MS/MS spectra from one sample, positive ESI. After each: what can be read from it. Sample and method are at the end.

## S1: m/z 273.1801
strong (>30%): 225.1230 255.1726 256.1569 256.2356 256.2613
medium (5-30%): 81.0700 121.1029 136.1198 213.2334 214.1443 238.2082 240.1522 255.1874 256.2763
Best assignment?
Low-mass fragments fit 81.0700 C6H9+. Elutes at 75 s.

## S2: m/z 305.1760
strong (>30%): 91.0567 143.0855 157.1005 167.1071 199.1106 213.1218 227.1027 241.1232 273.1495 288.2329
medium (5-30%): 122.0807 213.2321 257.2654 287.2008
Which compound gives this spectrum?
Best ion formula, uncertain: C18H25O4+. This scan alone may not settle the call. Elutes at 53 s.

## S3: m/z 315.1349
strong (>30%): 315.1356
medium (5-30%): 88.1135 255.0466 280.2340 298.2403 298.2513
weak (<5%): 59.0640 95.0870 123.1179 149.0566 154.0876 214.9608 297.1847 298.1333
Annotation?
Ion formula C17H24KO3+; adduct and structure open. Another ion of the same compound would help confirm this. Elutes at 53 s.

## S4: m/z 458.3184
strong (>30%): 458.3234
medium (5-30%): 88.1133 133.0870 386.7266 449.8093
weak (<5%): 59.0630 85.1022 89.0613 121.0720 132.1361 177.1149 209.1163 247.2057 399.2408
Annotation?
Low-mass fragments fit 85.1022 C6H13+. Elutes at 73 s.

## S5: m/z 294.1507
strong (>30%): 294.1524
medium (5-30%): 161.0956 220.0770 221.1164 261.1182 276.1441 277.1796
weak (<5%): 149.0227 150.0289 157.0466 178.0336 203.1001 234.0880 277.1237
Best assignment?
Precursor loses NH3 to 277.1237. Elutes at 80 s.

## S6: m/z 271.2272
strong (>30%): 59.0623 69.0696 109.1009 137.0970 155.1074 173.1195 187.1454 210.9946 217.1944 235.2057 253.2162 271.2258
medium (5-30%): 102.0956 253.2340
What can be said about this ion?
Precursor loses H2O to 253.2162, 2 H2O to 235.2057. Low-mass fragments fit 155.1074 C9H15O2+, 109.1009 C8H13+, 69.0696 C5H9+. Elutes at 60 s.

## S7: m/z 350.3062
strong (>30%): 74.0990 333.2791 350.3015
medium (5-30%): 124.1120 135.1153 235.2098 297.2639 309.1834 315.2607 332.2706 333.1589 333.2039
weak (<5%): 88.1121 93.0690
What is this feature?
Precursor loses NH3 to 333.2791. Low-mass fragments fit 124.1120 C8H14N+, 88.1121 C5H14N+. Elutes at 54 s.

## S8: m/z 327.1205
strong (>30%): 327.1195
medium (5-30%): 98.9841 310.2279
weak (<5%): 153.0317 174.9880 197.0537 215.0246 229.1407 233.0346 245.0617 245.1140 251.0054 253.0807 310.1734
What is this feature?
No confident match or formula. Elutes at 27 s.

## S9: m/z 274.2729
strong (>30%): 212.2364 [C14H30N+] 274.2740 [precursor]
What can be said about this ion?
Best ion formula, uncertain: C16H36NO2+. This scan alone may not settle the call. Estimated probability 0.79. Elutes at 47 s.

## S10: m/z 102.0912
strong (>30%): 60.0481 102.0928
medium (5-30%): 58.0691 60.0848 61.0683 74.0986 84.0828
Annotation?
Best ion formula, uncertain: C5H12NO+. Elutes at 52 s.

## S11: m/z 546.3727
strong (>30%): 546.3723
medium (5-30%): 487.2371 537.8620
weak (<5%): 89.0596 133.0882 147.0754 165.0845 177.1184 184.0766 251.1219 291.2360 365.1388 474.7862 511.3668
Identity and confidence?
Low-mass fragments fit 147.0754 C5H11N2O3+, 89.0596 C4H9O2+. Elutes at 68 s.

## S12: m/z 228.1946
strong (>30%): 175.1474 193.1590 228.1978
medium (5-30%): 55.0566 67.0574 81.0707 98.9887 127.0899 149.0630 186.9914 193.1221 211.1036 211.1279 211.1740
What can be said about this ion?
Not annotated. Elutes at 80 s.

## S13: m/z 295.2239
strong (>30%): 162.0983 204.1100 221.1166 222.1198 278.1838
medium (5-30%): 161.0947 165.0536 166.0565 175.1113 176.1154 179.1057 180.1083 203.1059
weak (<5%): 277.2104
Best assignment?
Best ion formula, uncertain: C18H31O3+. This scan alone may not settle the call. Some main peaks are unassigned, so the spectrum may be mixed. Elutes at 55 s.

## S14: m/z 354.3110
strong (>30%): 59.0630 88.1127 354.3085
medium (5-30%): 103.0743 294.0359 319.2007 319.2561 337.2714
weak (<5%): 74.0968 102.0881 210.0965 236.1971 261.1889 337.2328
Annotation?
Low-mass fragments fit 88.1127 C5H14N+, 74.0968 C4H12N+. Elutes at 66 s.

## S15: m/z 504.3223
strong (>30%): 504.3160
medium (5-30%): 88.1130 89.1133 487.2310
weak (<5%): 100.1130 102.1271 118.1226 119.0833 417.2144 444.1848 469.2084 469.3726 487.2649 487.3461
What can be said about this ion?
Low-mass fragments fit 118.1226 C6H16NO+, 102.1271 C6H16N+, 100.1130 C6H14N+, 88.1130 C5H14N+. Elutes at 43 s.

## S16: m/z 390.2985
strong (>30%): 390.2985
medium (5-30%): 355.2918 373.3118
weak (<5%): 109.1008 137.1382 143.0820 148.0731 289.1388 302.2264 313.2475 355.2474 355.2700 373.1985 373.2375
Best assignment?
Best ion formula, uncertain: C24H40NO3+. Elutes at 58 s.

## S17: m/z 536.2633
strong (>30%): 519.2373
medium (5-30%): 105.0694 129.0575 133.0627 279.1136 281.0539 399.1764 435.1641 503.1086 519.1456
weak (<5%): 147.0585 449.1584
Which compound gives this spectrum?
Precursor loses NH3 to 519.2373. Low-mass fragments fit 105.0694 C8H9+. Candidate ion formulas, none certain: C23H42N3O9S+ (score 0.13, explains 76%). Elutes at 74 s.

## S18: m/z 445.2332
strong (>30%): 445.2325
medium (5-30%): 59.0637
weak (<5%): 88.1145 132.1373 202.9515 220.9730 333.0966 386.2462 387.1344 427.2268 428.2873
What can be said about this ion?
Ion formula C24H33N2O6+; adduct and structure open. Another ion of the same compound would help confirm this. Elutes at 62 s.

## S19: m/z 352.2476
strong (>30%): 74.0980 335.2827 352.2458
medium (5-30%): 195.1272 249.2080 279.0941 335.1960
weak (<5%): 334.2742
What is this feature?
Best ion formula, uncertain: C20H34NO4+. This spectrum alone may not be enough to confirm it. Some main peaks are unassigned, so the spectrum may be mixed. Elutes at 68 s.

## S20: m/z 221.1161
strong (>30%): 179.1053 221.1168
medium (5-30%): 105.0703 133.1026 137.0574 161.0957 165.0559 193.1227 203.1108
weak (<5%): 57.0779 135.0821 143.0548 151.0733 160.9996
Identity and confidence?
Best ion formula, uncertain: C13H17O3+. May be an in-source fragment. Elutes at 52 s.

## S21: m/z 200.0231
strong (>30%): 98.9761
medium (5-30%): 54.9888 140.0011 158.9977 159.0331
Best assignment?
Likely calcium adduct ion: CaC6H10NO4+. Estimated probability 0.80. Elutes at 55 s.

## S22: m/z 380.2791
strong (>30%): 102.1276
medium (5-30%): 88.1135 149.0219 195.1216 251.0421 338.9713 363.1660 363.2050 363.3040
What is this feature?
Low-mass fragments fit 102.1276 C6H16N+. Candidate ion formulas, none certain: C22H38NO4+ (score 0.10, explains 26%). Elutes at 71 s.

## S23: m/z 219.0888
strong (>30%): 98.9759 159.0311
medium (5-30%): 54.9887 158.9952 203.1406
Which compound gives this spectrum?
Likely metal adduct ion. Estimated probability 0.71. Elutes at 78 s.

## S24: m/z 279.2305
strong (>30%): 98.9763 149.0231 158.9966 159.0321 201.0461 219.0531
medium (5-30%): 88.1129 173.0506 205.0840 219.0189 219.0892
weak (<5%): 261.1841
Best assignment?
Best ion formula, uncertain: C18H31O2+. May be an in-source fragment. Some main peaks are unassigned, so the spectrum may be mixed. Elutes at 50 s.

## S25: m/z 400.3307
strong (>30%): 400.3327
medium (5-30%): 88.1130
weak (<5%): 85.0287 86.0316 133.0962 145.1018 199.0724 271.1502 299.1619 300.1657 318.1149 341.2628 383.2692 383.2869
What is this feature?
Low-mass fragments fit 145.1018 C11H13+, 133.0962 C5H13N2O2+, 88.1130 C5H14N+, 85.0287 C4H5O2+. Candidate ion formulas, none certain: C25H42N3O+ (score 0.09, explains 28%). Elutes at 64 s.

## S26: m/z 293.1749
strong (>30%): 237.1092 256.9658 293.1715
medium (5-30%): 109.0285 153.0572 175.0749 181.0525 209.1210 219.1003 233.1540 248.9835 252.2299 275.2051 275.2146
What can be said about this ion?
Precursor loses C2H4O2 to 233.1540. Elutes at 61 s.

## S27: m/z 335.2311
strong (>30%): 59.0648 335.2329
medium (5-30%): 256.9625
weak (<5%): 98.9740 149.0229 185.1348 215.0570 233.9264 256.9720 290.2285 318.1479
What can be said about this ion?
Best ion formula, uncertain: C19H31N2O3+. Another ion of the same compound would help confirm this. Elutes at 53 s.

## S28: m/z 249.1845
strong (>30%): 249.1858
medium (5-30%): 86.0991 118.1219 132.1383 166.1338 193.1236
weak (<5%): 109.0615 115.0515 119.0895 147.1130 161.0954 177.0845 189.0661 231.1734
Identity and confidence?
Best ion formula, uncertain: C16H25O2+. Elutes at 60 s.

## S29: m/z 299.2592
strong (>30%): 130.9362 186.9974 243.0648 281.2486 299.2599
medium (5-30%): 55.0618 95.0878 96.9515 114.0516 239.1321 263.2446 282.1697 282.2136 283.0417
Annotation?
Likely formula C18H34O3 ([M+H]+, ion C18H35O3+). Elutes at 55 s.

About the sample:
Species: Homo sapiens
Run details: genotype: scrambled shRNA control; strain: GSC 8-11; material: cultured cells
Project: Metabolomics Workbench ST000819 - GNPS - Looking for changes in lipid levels with knock out of ACADM (shACADM) (part II)
MassIVE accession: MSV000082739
